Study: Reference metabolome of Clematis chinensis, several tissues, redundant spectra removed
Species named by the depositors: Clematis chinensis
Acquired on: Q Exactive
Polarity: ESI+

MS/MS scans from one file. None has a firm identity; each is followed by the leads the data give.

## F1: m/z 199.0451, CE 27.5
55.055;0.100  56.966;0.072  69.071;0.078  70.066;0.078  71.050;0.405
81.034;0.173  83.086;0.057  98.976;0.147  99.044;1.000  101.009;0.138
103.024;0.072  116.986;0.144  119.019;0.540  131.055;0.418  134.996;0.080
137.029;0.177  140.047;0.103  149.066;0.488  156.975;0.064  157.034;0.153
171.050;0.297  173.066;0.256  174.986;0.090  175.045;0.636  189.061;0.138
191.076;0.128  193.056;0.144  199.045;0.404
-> Precursor loses CO to 171.050, C2H2O to 157.034. Fragments with one fitting formula: 55.055 C4H7+. No formula scored well. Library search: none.

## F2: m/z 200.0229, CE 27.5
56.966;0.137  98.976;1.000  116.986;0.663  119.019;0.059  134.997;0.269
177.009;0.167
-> Likely calcium adduct ion: CaC6H10NO4+.

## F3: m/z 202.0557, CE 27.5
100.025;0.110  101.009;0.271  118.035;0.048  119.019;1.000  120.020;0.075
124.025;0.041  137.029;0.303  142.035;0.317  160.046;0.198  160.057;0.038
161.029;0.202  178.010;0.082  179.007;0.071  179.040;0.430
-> Precursor loses C2H2O to 160.046, C2H4O2 to 142.035. No formula scored well. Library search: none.

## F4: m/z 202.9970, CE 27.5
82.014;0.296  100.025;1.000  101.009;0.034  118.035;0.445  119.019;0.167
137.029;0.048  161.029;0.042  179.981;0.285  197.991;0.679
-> Likely magnesium adduct ion: MgC4H7N2O4S+.

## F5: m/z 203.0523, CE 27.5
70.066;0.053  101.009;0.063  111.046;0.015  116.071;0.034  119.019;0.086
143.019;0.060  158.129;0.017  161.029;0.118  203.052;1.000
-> No formula scored well. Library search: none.

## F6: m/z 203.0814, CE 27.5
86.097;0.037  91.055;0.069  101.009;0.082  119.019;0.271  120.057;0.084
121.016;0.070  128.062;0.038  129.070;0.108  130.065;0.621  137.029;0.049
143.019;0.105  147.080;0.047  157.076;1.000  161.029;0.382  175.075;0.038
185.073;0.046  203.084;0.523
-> Precursor loses CH2O2 to 157.076. Fragments with one fitting formula: 157.076 C10H9N2+, 130.065 C9H8N+, 129.070 C10H9+, 91.055 C7H7+. Often a marker: 130.065 (indole methylene); isomers are possible. No formula scored well. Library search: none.

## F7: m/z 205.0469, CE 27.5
57.071;0.126  68.998;0.146[C3HO2+]  91.055;0.283[C7H7+]  95.049;0.140[C6H7O+]  103.055;0.091[C8H7+]
105.070;0.122  107.049;0.118[C7H7O+]  115.054;0.131  117.070;0.105  121.028;0.159[C7H5O2+]
121.065;0.123[C8H9O+]  123.044;0.198[C7H7O2+]  129.070;0.107  131.049;0.161[C9H7O+]  131.085;0.202
135.044;0.104[C8H7O2+]  141.070;0.122  144.057;0.095  145.065;0.113  146.060;0.097
147.044;0.138[C9H7O2+]  149.023;1.000[C8H5O3+]  159.081;0.189  161.059;0.127  163.039;0.220[C9H7O3+]
177.091;0.206  187.075;0.152  205.048;0.531[C9H10NaO4+ precursor]
-> Ion formula probably C9H10NaO4+.
Ranked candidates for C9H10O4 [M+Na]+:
- Veratric acid, COc1ccc(C(=O)O)cc1OC (0.26)
- Methyl vanillate, COC(=O)c1ccc(O)c(OC)c1 (0.06)
- other (0.68)

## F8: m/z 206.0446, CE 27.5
132.044;0.237[C8H6NO+]  178.050;1.000[C9H8NO3+]  206.045;0.508[C10H8NO4+ precursor]
-> Likely xanthurenic acid, O=C(O)c1cc(O)c2cccc(O)c2n1 (C10H7NO4, [M+H]+). Class: Quinolines and derivatives.
Ranked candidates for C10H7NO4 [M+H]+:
- xanthurenic acid, O=C(O)c1cc(O)c2cccc(O)c2n1 (0.72)
- 6-hydroxykynurenic acid, O=C(O)c1cc(=O)c2cc(O)ccc2[nH]1 (0.04)
- other (0.24)

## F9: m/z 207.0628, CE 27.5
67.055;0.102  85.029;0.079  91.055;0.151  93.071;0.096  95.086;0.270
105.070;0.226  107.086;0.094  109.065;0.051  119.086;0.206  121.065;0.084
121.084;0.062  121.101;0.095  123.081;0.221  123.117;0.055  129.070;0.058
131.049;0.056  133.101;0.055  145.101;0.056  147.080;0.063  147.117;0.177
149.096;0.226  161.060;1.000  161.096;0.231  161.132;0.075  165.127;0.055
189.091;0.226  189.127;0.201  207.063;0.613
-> Ion formula probably C9H12NaO4+.

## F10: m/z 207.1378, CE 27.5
67.055;0.121[C5H7+]  79.055;0.132[C6H7+]  81.070;0.183[C6H9+]  91.055;0.305[C7H7+]  93.070;0.164[C7H9+]
95.086;0.197[C7H11+]  105.070;0.660[C8H9+]  107.086;0.236[C8H11+]  109.065;0.223[C7H9O+]  119.086;0.641[C9H11+]
121.101;0.273[C9H13+]  123.081;0.211[C8H11O+]  131.086;0.217[C10H11+]  133.101;0.187[C10H13+]  145.101;0.182[C11H13+]
147.080;0.168[C10H11O+]  147.117;0.714[C11H15+]  149.096;0.230[C10H13O+]  151.075;0.126[C9H11O2+]  156.093;0.223[C12H12+•]
161.060;0.659  161.096;0.177[C11H13O+]  161.132;0.330[C12H17+]  163.112;0.156[C11H15O+]  174.104;0.151[C12H14O+•]
189.091;0.163  189.127;0.582[C13H17O+]  207.138;1.000[C13H19O2+ precursor]
-> Ion C13H19O2+, likely [M+H]+ of C13H18O2; structure open.
Ranked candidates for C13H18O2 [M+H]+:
- CC1=CCC2(O1)C(C)=CC(=O)CC2(C)C (0.05)
- 4-Oxo-b-ionone, CC(=O)C=CC1=C(C)C(=O)CCC1(C)C (0.05)
- 3,5,5-trimethyl-4-[(E)-3-oxobut-1-enyl]cyclohex-2-en-1-one, CC(=O)C=CC1C(C)=CC(=O)CC1(C)C (0.05)
- C=C1C=CCC(C)(C)C1(O)C=CC(C)=O (0.03)
- other (0.82)

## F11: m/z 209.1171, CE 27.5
55.055;0.125[C4H7+]  67.055;0.175[C5H7+]  69.071;0.172[C5H9+]  71.050;0.215[C4H7O+]  79.055;0.530[C6H7+]
81.070;0.143[C6H9+]  83.050;0.156[C5H7O+]  91.055;0.342[C7H7+]  93.070;0.457[C7H9+]  95.050;0.173[C6H7O+]
97.065;0.109[C6H9O+]  105.070;0.306[C8H9+]  107.050;0.236[C7H7O+]  107.086;0.587[C8H11+]  109.065;0.083[C7H9O+]
117.070;0.120[C9H9+]  119.086;0.137[C9H11+]  121.065;0.441[C8H9O+]  121.101;0.365[C9H13+]  125.060;0.117[C7H9O2+]
131.085;1.000[C10H11+]  145.101;0.460[C11H13+]  149.060;0.135[C9H9O2+]  149.096;0.921[C10H13O+]  153.055;0.106[C8H9O3+]
163.112;0.344[C11H15O+]  191.107;0.417[C12H15O2+]  209.117;0.538[C12H17O3+ precursor]
-> [M+H-H2O]+ of C12H18O4; a weak lead is 12-hydroxyjasmonic acid, O=C(O)CC1CCC(=O)C1CC=CCCO or something close to it.
Ranked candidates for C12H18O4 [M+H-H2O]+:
- 12-hydroxyjasmonic acid, O=C(O)CC1CCC(=O)C1CC=CCCO (0.23)
- 4'-hydroxyjasmonic acid, CC(O)C=CCC1C(=O)CCC1CC(=O)O (0.06)
- other (0.71)

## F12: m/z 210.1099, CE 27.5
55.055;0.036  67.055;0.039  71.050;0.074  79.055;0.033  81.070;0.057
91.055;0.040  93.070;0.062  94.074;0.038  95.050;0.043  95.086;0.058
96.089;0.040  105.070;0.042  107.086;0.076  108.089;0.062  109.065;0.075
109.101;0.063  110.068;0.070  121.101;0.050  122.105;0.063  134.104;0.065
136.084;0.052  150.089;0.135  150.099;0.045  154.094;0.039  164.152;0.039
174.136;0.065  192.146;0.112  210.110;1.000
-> Precursor loses C2H4O2 to 150.089. Fragments with one fitting formula: 109.101 C8H13+, 95.086 C7H11+, 81.070 C6H9+, 71.050 C4H7O+, 67.055 C5H7+, 55.055 C4H7+. No formula scored well. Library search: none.

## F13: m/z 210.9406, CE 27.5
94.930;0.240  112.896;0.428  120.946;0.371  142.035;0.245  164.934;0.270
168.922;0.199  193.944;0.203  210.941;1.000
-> Likely inorganic or metal-containing ion.

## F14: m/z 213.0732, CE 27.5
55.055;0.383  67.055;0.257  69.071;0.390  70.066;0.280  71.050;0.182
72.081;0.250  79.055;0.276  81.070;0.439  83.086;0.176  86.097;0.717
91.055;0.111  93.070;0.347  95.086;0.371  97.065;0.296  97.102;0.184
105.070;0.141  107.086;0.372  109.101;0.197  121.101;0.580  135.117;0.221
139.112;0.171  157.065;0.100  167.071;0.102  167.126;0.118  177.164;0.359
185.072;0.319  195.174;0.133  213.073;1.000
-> Fragments with one fitting formula: 97.065 C6H9O+, 83.086 C6H11+, 81.070 C6H9+, 71.050 C4H7O+, 69.071 C5H9+, 67.055 C5H7+, 55.055 C4H7+. No formula scored well. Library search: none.

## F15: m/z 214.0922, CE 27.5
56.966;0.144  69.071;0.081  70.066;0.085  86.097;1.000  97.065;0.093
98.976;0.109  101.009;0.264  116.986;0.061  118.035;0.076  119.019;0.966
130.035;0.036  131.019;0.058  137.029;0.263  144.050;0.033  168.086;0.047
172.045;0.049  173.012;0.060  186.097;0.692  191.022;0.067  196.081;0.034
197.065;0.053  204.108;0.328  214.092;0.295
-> Precursor loses CO to 186.097. Fragments with one fitting formula: 70.066 C4H8N+, 69.071 C5H9+. No formula scored well. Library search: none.

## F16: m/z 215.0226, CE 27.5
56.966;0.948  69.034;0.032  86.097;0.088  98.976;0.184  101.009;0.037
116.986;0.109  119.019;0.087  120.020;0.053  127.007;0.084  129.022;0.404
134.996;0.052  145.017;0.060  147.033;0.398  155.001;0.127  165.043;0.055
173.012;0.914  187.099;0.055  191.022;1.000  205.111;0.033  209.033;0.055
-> Precursor loses C2H2O to 173.012, C2H4O2 to 155.001, C3H2O3 to 129.022. No formula scored well. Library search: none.

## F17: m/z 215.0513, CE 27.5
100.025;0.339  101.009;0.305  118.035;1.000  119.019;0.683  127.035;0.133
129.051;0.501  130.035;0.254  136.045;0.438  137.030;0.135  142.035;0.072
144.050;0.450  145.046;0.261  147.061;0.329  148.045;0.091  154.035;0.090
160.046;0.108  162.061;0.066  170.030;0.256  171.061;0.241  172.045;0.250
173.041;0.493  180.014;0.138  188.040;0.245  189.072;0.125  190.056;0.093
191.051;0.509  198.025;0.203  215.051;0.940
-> Precursor loses C2H2O to 173.041, HNCO to 172.045, CH3NO to 170.030, C3H2O3 to 129.051. No formula scored well. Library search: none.

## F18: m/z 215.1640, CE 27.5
55.055;0.317[C4H7+]  67.055;0.358[C5H7+]  69.071;0.228[C5H9+]  71.050;0.085[C4H7O+]  79.055;0.227[C6H7+]
81.070;0.846[C6H9+]  83.086;0.204[C6H11+]  85.065;0.140[C5H9O+]  91.055;0.206[C7H7+]  93.070;0.264[C7H9+]
95.086;1.000[C7H11+]  97.065;0.160[C6H9O+]  97.102;0.086[C7H13+]  99.081;0.072[C6H11O+]  105.070;0.297[C8H9+]
107.086;0.142[C8H11+]  109.102;0.084[C8H13+]  119.086;0.412[C9H11+]  121.102;0.131[C9H13+]  133.101;0.302[C10H13+]
135.117;0.212[C10H15+]  137.071;0.097  137.132;0.168[C10H17+]  150.969;0.072  159.117;0.064
161.132;0.555[C12H17+]  173.023;0.095  179.143;0.195[C12H19O+]
-> Ion C12H23O3+, likely [M+H]+ of C12H22O3; structure open.

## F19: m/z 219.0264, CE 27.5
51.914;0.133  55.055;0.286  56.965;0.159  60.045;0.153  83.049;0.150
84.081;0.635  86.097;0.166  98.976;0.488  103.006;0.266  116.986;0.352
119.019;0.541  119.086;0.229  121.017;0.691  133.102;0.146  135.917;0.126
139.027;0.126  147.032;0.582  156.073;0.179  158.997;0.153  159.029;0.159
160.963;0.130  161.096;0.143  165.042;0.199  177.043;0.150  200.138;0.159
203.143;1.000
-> Fragments with one fitting formula: 83.049 C5H7O+, 60.045 C2H6NO+. No formula scored well. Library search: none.
